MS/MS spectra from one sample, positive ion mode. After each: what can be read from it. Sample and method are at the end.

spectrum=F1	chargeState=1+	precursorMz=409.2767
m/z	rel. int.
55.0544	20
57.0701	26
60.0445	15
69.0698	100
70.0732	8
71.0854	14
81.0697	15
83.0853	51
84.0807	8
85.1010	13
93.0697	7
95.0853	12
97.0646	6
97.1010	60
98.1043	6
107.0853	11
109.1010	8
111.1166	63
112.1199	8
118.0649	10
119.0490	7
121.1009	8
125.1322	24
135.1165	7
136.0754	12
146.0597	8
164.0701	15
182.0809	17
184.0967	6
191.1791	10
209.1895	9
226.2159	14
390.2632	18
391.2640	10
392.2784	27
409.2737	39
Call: Fragments with one fitting formula: 136.0754 C8H10NO+, 135.1165 C10H15+, 125.1322 C9H17+, 121.1009 C9H13+, 118.0649 C8H8N+, 111.1166 C8H15+, 109.1010 C8H13+, 107.0853 C8H11+, 97.1010 C7H13+, 97.0646 C6H9O+, 95.0853 C7H11+, 93.0697 C7H9+, 85.1010 C6H13+, 84.0807 C5H10N+, 83.0853 C6H11+, 81.0697 C6H9+, 71.0854 C5H11+, 69.0698 C5H9+, 60.0445 C2H6NO+, 57.0701 C4H9+, 55.0544 C4H7+. Observed at 6.1 min.

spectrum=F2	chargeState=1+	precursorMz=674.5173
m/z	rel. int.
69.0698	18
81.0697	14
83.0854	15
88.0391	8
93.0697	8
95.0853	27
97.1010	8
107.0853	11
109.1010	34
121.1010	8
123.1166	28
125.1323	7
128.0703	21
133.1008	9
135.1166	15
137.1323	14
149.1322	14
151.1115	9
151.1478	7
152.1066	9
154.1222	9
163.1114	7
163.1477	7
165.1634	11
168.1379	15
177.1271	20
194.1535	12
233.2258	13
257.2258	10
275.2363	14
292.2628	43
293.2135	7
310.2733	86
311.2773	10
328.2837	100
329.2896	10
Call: Fragments with one fitting formula: 168.1379 C10H18NO+, 165.1634 C12H21+, 163.1477 C12H19+, 163.1114 C11H15O+, 154.1222 C9H16NO+, 152.1066 C9H14NO+, 151.1478 C11H19+, 151.1115 C10H15O+, 149.1322 C11H17+, 137.1323 C10H17+, 135.1166 C10H15+, 133.1008 C10H13+, 128.0703 C6H10NO2+, 125.1323 C9H17+, 123.1166 C9H15+, 121.1010 C9H13+, 109.1010 C8H13+, 107.0853 C8H11+, 97.1010 C7H13+, 95.0853 C7H11+, 93.0697 C7H9+, 88.0391 C3H6NO2+, 83.0854 C6H11+, 81.0697 C6H9+, 69.0698 C5H9+. Tentative formulas, best first: C37H72NO9+ (score 0.30, explains 100%). Observed at 6.1 min.

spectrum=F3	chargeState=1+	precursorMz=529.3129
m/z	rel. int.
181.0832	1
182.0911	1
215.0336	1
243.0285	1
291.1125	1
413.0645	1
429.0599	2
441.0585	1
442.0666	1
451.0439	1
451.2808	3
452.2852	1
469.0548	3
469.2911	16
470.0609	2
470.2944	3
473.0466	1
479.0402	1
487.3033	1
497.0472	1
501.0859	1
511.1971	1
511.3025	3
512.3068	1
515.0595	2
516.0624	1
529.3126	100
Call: Losses from the precursor: H2O to 511.3025, C2H4O2 to 469.2911. Tentative formulas, best first: C29H46NaO7+ (score 0.43, explains 46%). Observed at 6.2 min.

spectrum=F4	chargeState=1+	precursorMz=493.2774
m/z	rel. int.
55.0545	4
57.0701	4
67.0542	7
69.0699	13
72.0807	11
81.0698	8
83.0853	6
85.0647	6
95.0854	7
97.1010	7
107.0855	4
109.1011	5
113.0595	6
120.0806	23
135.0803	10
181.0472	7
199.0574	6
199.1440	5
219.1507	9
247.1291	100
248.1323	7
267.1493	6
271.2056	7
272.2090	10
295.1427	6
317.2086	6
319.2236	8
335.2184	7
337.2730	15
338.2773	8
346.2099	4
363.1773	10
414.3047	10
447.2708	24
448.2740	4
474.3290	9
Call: Fragments with one fitting formula: 135.0803 C9H11O+, 120.0806 C8H10N+, 113.0595 C6H9O2+, 97.1010 C7H13+, 95.0854 C7H11+, 85.0647 C5H9O+, 83.0853 C6H11+, 81.0698 C6H9+, 72.0807 C4H10N+, 69.0699 C5H9+, 67.0542 C5H7+. Tentative formulas, best first: C26H38N4NaO4+ (score 0.10, explains 79%). Observed at 6.2 min.

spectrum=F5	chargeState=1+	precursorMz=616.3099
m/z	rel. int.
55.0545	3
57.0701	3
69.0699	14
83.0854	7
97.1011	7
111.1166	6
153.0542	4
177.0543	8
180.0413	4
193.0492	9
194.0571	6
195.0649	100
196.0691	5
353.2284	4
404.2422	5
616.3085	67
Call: Fragments with one fitting formula: 111.1166 C8H15+, 97.1011 C7H13+, 83.0854 C6H11+, 69.0699 C5H9+. Observed at 6.2 min.

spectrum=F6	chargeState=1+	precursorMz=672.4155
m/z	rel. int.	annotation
57.0701	17	C4H9+
69.0698	21	C5H9+
71.0854	17	C5H11+
81.0697	21	C6H9+
83.0853	21	C6H11+
85.0282	11	C4H5O2+
85.1010	13	C6H13+
91.0388	12	C3H7O3+
95.0853	38	C7H11+
97.1010	13	C7H13+
107.0853	12	C8H11+
109.1010	36	C8H13+
111.1166	8	C8H15+
121.1009	11	C9H13+
123.1165	31	C9H15+
128.0703	17
133.1009	8	C10H13+
135.1166	14	C10H15+
137.1322	16	C10H17+
145.0492	8	C6H9O4+
149.1321	12	C11H17+
163.0598	10	C6H11O5+
163.1477	8	C12H19+
168.1379	12	C10H18NO+
177.1271	15	C12H17O+
194.1535	11	C12H20NO+
233.2259	10	C17H29+
239.2364	27	C16H31O+
275.2361	12	C19H31O+
291.1950	22	C18H27O3+
292.2629	31	C19H34NO+
310.2733	62	C19H36NO2+
313.2729	100	C19H37O3+
314.2763	11
328.2836	71	C19H38NO3+
331.2834	30	C19H39O4+
Call: Best ion formula, uncertain: C31H62NO14+. Observed at 6.2 min.

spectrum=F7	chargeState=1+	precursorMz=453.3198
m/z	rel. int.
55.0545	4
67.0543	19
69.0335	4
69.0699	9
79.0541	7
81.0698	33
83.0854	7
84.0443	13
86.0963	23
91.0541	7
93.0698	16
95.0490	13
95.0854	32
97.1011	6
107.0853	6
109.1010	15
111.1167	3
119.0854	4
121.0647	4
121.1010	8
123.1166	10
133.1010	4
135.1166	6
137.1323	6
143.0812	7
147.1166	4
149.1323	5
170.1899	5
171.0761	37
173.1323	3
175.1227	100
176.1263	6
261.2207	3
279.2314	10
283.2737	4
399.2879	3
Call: Fragments with one fitting formula: 171.0761 C7H11N2O3+, 143.0812 C6H11N2O2+, 137.1323 C10H17+, 135.1166 C10H15+, 123.1166 C9H15+, 121.1010 C9H13+, 109.1010 C8H13+, 107.0853 C8H11+, 97.1011 C7H13+, 95.0854 C7H11+, 95.0490 C6H7O+, 93.0698 C7H9+, 91.0541 C7H7+, 86.0963 C5H12N+, 84.0443 C4H6NO+, 83.0854 C6H11+, 81.0698 C6H9+, 79.0541 C6H7+, 69.0699 C5H9+, 67.0543 C5H7+. Observed at 6.2 min.

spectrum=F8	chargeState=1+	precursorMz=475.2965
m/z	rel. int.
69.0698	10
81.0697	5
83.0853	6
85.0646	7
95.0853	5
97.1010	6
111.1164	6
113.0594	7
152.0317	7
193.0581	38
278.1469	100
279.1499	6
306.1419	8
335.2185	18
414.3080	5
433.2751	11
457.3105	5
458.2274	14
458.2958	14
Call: Fragments with one fitting formula: 113.0594 C6H9O2+, 111.1164 C8H15+, 97.1010 C7H13+, 85.0646 C5H9O+, 83.0853 C6H11+, 69.0698 C5H9+. Observed at 6.2 min.

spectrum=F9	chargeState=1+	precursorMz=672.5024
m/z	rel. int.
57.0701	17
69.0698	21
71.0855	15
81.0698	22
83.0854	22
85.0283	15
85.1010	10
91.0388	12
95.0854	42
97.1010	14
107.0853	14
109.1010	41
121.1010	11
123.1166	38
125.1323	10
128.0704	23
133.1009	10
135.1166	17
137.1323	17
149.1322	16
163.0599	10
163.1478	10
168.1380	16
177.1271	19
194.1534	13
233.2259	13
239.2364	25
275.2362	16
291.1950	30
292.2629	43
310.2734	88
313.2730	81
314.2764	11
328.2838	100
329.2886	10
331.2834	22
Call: Tentative formulas, best first: C37H70NO9+ (score 0.74, explains 100%). If C37H70NO9+: peaks explained: 331.2834 C19H39O4+, 328.2838 C19H38NO3+, 313.2730 C19H37O3+, 310.2734 C19H36NO2+, 292.2629 C19H34NO+, 291.1950 C18H27O3+, 275.2362 C19H31O+, 239.2364 C16H31O+, 233.2259 C17H29+, 194.1534 C12H20NO+, 177.1271 C12H17O+, 168.1380 C10H18NO+, 163.1478 C12H19+, 163.0599 C6H11O5+, 149.1322 C11H17+, 137.1323 C10H17+, 135.1166 C10H15+, 133.1009 C10H13+, 125.1323 C9H17+, 123.1166 C9H15+, 121.1010 C9H13+, 109.1010 C8H13+, 107.0853 C8H11+, 97.1010 C7H13+, 95.0854 C7H11+, 91.0388 C3H7O3+, 85.1010 C6H13+, 85.0283 C4H5O2+, 83.0854 C6H11+, 81.0698 C6H9+, 71.0855 C5H11+, 69.0698 C5H9+, 57.0701 C4H9+. Observed at 6.2 min.

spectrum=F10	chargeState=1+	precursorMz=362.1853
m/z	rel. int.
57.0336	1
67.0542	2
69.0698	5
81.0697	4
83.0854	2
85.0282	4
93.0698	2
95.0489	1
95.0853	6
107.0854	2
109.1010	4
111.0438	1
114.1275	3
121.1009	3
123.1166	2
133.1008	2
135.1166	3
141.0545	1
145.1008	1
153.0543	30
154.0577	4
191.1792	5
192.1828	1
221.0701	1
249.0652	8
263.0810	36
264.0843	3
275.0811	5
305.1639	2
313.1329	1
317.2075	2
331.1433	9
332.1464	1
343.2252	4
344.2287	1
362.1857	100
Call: Losses from the precursor: CH5N to 331.1433. Fragments with one fitting formula: 153.0543 C8H9O3+, 135.1166 C10H15+, 123.1166 C9H15+, 121.1009 C9H13+, 114.1275 C7H16N+, 109.1010 C8H13+, 95.0853 C7H11+, 93.0698 C7H9+, 85.0282 C4H5O2+, 81.0697 C6H9+, 69.0698 C5H9+, 67.0542 C5H7+. Observed at 6.2 min.

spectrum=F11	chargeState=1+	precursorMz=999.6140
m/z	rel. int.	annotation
451.2808	12	C27H40NaO4+
511.3018	100	C29H44NaO6+
512.3051	16
Call: Best ion formula, uncertain: C58H88NaO12+. Observed at 6.3 min.

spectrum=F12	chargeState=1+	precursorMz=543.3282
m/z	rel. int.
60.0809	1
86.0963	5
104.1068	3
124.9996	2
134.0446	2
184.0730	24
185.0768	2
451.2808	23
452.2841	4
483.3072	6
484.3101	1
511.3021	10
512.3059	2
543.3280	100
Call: Losses from the precursor: CH4O to 511.3021, C2H4O2 to 483.3072. Fragments with one fitting formula: 104.1068 C5H14NO+, 86.0963 C5H12N+. Observed at 6.3 min.

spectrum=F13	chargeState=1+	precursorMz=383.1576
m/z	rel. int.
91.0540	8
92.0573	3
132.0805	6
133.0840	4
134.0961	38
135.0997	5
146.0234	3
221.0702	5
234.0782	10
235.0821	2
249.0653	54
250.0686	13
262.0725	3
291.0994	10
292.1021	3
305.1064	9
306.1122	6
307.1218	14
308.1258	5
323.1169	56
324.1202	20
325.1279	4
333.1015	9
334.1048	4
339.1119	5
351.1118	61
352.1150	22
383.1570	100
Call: Best ion formula, uncertain: C24H20N3O2+. The selected precursor is its M+1 isotope peak. Observed at 6.4 min.

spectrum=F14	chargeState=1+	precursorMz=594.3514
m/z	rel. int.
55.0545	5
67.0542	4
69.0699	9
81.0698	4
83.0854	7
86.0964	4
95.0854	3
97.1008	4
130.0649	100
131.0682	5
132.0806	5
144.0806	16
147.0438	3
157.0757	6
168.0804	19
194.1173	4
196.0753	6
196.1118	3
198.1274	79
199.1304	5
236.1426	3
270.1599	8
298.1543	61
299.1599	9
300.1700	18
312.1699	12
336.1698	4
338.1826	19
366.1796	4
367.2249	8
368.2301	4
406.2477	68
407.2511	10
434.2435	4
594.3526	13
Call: Fragments with one fitting formula: 157.0757 C10H9N2+, 144.0806 C10H10N+, 132.0806 C9H10N+, 130.0649 C9H8N+, 83.0854 C6H11+, 69.0699 C5H9+, 55.0545 C4H7+. Observed at 6.4 min.

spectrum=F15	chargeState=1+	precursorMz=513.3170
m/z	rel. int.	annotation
95.0489	1
131.0489	3	C9H7O+
145.0757	2
261.1018	3
275.1173	8
453.2965	48	C27H42NaO4+ (loss of C2H4O2)
454.2997	7
495.2020	4
513.3176	100	precursor
Call: Best ion formula, uncertain: C29H46NaO6+. Observed at 6.5 min.

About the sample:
Study organism: Alternaria
MS platform: Q Exactive
Preparation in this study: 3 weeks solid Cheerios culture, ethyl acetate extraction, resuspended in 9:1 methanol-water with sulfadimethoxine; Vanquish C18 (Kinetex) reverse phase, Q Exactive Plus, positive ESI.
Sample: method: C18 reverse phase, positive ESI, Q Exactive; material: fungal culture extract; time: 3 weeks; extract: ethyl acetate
Title: Chemical and Genetic Fungal Diversity
Keywords: LCMS, ALTERNARIA
